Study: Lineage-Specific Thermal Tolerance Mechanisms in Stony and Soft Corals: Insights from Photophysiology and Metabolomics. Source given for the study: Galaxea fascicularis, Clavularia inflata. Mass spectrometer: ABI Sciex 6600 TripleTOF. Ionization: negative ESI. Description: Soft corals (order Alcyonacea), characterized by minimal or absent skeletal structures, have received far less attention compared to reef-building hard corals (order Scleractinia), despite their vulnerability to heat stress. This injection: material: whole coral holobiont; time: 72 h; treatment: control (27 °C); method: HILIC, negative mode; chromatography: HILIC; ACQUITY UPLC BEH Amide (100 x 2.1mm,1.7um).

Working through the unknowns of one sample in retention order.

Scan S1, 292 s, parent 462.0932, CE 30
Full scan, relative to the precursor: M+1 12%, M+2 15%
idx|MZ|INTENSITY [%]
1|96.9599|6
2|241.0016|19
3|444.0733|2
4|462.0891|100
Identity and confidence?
Best ion formula, uncertain: C14H24NO14S-. Estimated probability 0.56.
Chance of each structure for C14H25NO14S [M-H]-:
- 0.28 beta-Galp3S-(1->3-)-GalpNAc, CC(=O)NC1C(O)OC(CO)C(O)C1OC1OC(CO)C(O)C(OS(=O)(=O)O)C1O
- 0.03 CC(=O)NC1C(O)C(O)OC(CO)C1OC1OC(COS(=O)(=O)O)C(O)C(O)C1O
- 0.69 none of these
Peak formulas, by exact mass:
- 96.9599: HO4S-
- 241.0016: C6H9O8S-
- 462.0891: precursor

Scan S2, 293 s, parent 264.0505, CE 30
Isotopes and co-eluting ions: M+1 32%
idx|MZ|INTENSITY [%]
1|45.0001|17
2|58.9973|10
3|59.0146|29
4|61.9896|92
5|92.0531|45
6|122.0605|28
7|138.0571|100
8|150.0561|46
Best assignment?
Best ion formula, uncertain: C12H10NO6-.

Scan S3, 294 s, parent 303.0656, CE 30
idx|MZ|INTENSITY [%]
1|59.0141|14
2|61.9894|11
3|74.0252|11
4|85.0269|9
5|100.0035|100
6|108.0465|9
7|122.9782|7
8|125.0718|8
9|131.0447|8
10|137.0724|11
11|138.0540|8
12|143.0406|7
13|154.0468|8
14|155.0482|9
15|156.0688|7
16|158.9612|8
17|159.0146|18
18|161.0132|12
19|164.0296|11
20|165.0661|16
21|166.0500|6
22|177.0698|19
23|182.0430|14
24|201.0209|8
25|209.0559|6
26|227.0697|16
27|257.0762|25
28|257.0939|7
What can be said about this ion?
Small ions: 108.0465 C6H6NO-, 100.0035 C3H2NO3-, 74.0252 C2H4NO2-, 59.0141 C2H3O2-.
